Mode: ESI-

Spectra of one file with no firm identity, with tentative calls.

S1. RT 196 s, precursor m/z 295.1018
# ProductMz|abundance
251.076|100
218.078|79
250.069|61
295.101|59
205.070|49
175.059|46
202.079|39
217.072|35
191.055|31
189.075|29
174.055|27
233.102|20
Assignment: The ion is C14H16NO6-. The selected precursor is its M+1 isotope peak.

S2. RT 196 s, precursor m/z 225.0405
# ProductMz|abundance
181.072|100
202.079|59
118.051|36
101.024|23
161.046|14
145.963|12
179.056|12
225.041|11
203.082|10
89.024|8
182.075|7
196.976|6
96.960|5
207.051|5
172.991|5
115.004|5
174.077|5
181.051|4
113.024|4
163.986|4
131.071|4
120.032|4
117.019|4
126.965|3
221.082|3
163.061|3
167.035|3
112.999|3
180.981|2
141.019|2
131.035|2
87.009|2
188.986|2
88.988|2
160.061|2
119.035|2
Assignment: Ion C10H9O6-, likely [M-H]- of C10H10O6; structure open. Some main peaks are unassigned, so the spectrum may be mixed.

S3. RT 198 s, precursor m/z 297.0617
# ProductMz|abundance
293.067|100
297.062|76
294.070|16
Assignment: The ion is C13H13O8-. This scan alone may not settle the call. Some main peaks are unassigned, so the spectrum may be mixed.

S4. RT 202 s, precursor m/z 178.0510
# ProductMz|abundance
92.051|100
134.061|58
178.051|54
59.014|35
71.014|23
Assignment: Tentatively 4-Acetamidobenzoic acid, CC(=O)Nc1ccc(C(=O)O)cc1 or a related isomer (C9H9NO3, [M-H]-). Confidence 0.52.
Ranked candidates for C9H9NO3 [M-H]-: 0.48 4-Acetamidobenzoic acid, CC(=O)Nc1ccc(C(=O)O)cc1 | 0.06 O=C(O)CC(=O)Nc1ccccc1 | 0.04 N-Acetylanthranilic acid, CC(=O)Nc1ccccc1C(=O)O | 0.42 something else
Peak formulas, by exact mass: 178.051: C9H8NO3- precursor | 134.061: C8H8NO- (CO2 lost) | 92.051: C6H6N- (C3H2O3 lost) | 71.014: C3H3O2- (C6H5NO lost) | 59.014: C2H3O2- (C7H5NO lost)

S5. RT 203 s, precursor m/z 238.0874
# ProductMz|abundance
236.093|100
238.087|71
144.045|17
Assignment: The ion is C15H12NO2-. This scan alone may not settle the call.

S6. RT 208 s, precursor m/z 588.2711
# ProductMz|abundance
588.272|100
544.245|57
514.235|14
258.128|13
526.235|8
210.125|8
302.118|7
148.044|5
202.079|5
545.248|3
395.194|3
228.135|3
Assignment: Ranked ion formulas (unconfirmed): C33H38N3O7- 0.16. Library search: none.

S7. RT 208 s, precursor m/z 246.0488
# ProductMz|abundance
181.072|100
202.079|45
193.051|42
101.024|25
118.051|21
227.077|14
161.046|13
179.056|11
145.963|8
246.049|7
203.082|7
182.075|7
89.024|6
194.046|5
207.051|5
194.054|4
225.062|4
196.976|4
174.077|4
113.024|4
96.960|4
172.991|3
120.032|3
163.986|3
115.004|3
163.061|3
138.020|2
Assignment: The ion is C13H9O5-. The selected precursor is its M+1 isotope peak.

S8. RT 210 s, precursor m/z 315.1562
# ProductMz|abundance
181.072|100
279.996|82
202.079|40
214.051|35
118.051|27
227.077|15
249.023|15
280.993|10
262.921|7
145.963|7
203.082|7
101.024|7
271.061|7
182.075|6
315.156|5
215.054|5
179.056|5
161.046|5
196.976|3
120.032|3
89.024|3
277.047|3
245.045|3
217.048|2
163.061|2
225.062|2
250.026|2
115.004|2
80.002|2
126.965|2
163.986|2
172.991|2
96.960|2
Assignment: By mass alone: 118.051 C4H8NO3-, 101.024 C4H5O3-. Formula: undetermined. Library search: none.

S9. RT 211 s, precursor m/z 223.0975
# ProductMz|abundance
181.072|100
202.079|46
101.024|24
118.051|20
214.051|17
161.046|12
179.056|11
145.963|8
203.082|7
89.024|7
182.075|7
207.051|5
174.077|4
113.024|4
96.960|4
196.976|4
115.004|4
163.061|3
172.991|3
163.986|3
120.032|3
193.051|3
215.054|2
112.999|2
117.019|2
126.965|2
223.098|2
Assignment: Ion formula probably C12H15O4-. Some main peaks are unassigned, so the spectrum may be mixed.

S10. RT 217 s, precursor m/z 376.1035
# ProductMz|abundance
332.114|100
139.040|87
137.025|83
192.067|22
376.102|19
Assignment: Ion C18H18NO8-, likely [M-H]- of C18H19NO8; structure open. Confidence 0.71.
Peak formulas, by exact mass: 376.102: C18H18NO8- precursor | 332.114: C17H18NO6- (CO2 lost) | 192.067: C10H10NO3- (C8H8O5 lost) | 139.040: C7H7O3- | 137.025: C7H5O3-

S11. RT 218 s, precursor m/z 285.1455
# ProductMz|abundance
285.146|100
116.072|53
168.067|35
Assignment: Ion formula probably C13H21N2O5-. Confidence 0.81.
Peak formulas, by exact mass: 285.146: C13H21N2O5- precursor | 168.067: C8H10NO3- (C5H11NO2 lost) | 116.072: C5H10NO2- (C8H11NO3 lost)

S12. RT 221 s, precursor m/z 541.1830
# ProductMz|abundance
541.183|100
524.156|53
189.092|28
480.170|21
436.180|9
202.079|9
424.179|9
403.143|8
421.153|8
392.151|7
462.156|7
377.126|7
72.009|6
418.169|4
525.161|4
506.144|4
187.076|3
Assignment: Precursor loses NH3 to 524.156. By mass alone: 72.009 C2H2NO2-. Formula: undetermined. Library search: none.

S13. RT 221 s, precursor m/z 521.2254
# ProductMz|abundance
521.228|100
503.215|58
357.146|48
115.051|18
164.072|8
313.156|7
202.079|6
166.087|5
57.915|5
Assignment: Precursor loses H2O to 503.215. Ranked ion formulas (unconfirmed): C24H33N4O9- 0.71. Top candidate: [M-H]- of C24H34N4O9. Assuming C24H33N4O9-: fragment formulas: 503.215 C24H31N4O8-, 357.146 C19H21N2O5-, 313.156 C18H21N2O3-, 166.087 C9H12NO2-, 164.072 C9H10NO2-, 115.051 C4H7N2O2-. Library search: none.

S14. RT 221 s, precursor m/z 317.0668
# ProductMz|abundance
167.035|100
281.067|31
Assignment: Likely Cc1cc(O)cc(O)c1C(=O)Oc1cc(O)cc(C)c1C(=O)O or a close isomer (C16H14O7, [M-H]-). Likely class: Depsides and depsidones. This scan alone may not settle the call. Confidence 0.88.
Ranked candidates for C16H14O7 [M-H]-: 0.28 Lecanoric Acid, Cc1cc(OC(=O)c2c(C)cc(O)cc2O)cc(O)c1C(=O)O | 0.08 Cc1cc(O)cc(O)c1C(=O)Oc1cc(O)cc(C)c1C(=O)O | 0.64 something else
Peak formulas, by exact mass: 167.035: C8H7O4- (C8H6O3 lost)

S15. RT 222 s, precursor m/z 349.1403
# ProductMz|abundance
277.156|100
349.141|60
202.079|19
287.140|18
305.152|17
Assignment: Ion C17H21N2O6-, likely [M-H]- of C17H22N2O6; structure open. Confidence 0.85.
Ranked candidates for C17H22N2O6 [M-H]-: 0.41 NC1C2C(CC(=O)O)OCC=C3CN4CCC1(C(=O)C(=O)O)C4CC32 | 0.59 something else
Peak formulas, by exact mass: 349.141: C17H21N2O6- precursor | 305.152: C16H21N2O4- (CO2 lost) | 287.140: C16H19N2O3- (CH2O3 lost) | 277.156: C15H21N2O3- (C2O3 lost)
